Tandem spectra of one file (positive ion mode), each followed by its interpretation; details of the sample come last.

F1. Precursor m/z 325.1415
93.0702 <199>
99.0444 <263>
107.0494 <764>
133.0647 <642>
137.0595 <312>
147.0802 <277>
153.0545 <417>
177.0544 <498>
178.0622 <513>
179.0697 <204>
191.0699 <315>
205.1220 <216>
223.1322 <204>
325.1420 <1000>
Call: Tentative composition C20H21O4+. This scan alone may not settle the call. RT 224 s.
Fragment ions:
  m/z 93.0702 C7H9+
  m/z 99.0444 C5H7O2+
  m/z 107.0494 C7H7O+
  m/z 133.0647 C9H9O+
  m/z 137.0595 C8H9O2+
  m/z 147.0802 C10H11O+
  m/z 153.0545 C8H9O3+
  m/z 177.0544 C10H9O3+
  m/z 178.0622 C10H10O3+•
  m/z 179.0697 C10H11O3+
  m/z 191.0699 C11H11O3+
  m/z 205.1220 C13H17O2+
  m/z 325.1420 precursor

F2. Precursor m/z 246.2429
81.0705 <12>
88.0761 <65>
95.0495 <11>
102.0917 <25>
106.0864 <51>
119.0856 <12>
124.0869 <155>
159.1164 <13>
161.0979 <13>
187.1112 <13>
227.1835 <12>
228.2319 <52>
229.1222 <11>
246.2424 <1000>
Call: Composition C14H32NO2+; not identified further. RT 224 s.
Fragment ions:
  m/z 81.0705 C6H9+
  m/z 228.2319 C14H30NO+ (H2O lost)
  m/z 246.2424 precursor

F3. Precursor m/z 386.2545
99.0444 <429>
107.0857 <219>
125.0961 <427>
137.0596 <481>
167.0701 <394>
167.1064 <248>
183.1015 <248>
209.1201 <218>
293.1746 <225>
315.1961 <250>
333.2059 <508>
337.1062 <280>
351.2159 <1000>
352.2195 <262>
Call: Composition C20H36NO6+; not identified further. This scan alone may not settle the call. RT 224 s.
Fragment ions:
  m/z 99.0444 C5H7O2+
  m/z 107.0857 C8H11+
  m/z 137.0596 C8H9O2+
  m/z 167.0701 C9H11O3+
  m/z 167.1064 C10H15O2+
  m/z 183.1015 C10H15O3+
  m/z 209.1201 C15H15N+•
  m/z 293.1746 C17H25O4+ (C3H11NO2 lost)
  m/z 315.1961 C20H27O3+ (H9NO3 lost)
  m/z 333.2059 C20H29O4+ (2 H2O + NH3 lost)
  m/z 351.2159 C20H31O5+ (H2O + NH3 lost)

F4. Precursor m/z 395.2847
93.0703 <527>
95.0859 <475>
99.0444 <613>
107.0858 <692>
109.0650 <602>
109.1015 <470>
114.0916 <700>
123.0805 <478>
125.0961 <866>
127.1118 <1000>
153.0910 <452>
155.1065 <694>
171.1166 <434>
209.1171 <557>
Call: Fragments with one fitting formula: 171.1166 C13H15+, 127.1118 C8H15O+, 114.0916 C6H12NO+, 109.1015 C8H13+, 109.0650 C7H9O+, 107.0858 C8H11+, 99.0444 C5H7O2+, 95.0859 C7H11+, 93.0703 C7H9+. No confident formula. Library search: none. RT 224 s.

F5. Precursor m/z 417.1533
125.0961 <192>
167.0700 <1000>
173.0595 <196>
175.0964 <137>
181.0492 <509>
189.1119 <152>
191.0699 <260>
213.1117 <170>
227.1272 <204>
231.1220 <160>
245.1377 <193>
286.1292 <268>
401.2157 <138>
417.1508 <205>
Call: Tentative composition C22H25O8+. This scan alone may not settle the call. RT 225 s.
Fragment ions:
  m/z 167.0700 C9H11O3+
  m/z 173.0595 C11H9O2+
  m/z 175.0964 C8H15O4+
  m/z 181.0492 C9H9O4+
  m/z 189.1119 C9H17O4+
  m/z 191.0699 C11H11O3+
  m/z 213.1117 C11H17O4+
  m/z 227.1272 C12H19O4+
  m/z 231.1220 C11H19O5+
  m/z 417.1508 precursor

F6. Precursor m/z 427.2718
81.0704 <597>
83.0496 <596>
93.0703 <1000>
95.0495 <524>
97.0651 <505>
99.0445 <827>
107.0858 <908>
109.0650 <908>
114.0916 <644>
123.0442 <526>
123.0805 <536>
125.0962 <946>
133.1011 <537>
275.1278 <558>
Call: Fragments with one fitting formula: 133.1011 C10H13+, 123.0442 C7H7O2+, 114.0916 C6H12NO+, 109.0650 C7H9O+, 107.0858 C8H11+, 99.0445 C5H7O2+, 97.0651 C6H9O+, 95.0495 C6H7O+, 93.0703 C7H9+, 83.0496 C5H7O+, 81.0704 C6H9+. No confident formula. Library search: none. RT 225 s.

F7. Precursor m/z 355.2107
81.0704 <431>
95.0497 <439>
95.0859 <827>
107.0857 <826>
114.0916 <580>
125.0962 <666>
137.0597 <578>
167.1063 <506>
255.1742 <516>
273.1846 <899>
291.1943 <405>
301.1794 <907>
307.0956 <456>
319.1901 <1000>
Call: Tentative composition C19H31O6+. Another ion of the same compound would help confirm this. RT 225 s.
Fragment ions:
  m/z 81.0704 C6H9+
  m/z 95.0497 C6H7O+
  m/z 95.0859 C7H11+
  m/z 107.0857 C8H11+
  m/z 137.0597 C8H9O2+
  m/z 167.1063 C10H15O2+
  m/z 255.1742 C18H23O+
  m/z 273.1846 C18H25O2+ (CH6O4 lost)
  m/z 291.1943 C18H27O3+ (CH2O2 + H2O lost)
  m/z 301.1794 C19H25O3+ (3 H2O lost)
  m/z 319.1901 C19H27O4+ (2 H2O lost)

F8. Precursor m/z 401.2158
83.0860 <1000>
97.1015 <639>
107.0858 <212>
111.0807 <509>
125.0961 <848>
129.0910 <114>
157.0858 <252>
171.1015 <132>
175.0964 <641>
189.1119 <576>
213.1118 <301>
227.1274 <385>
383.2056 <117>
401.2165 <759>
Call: Tentative composition C20H33O8+. RT 226 s.
Fragment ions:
  m/z 83.0860 C6H11+
  m/z 97.1015 C7H13+
  m/z 107.0858 C8H11+
  m/z 111.0807 C7H11O+
  m/z 129.0910 C7H13O2+
  m/z 157.0858 C8H13O3+
  m/z 171.1015 C9H15O3+
  m/z 175.0964 C8H15O4+
  m/z 189.1119 C9H17O4+
  m/z 213.1118 C11H17O4+
  m/z 227.1274 C12H19O4+
  m/z 383.2056 C20H31O7+ (H2O lost)
  m/z 401.2165 precursor

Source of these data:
Listed for the study as a whole: Homo sapiens, environmental samples
Acquired on: Orbitrap (Q-Exactive)
Study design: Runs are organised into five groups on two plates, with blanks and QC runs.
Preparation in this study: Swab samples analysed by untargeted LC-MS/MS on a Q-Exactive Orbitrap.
Run details: material: swab
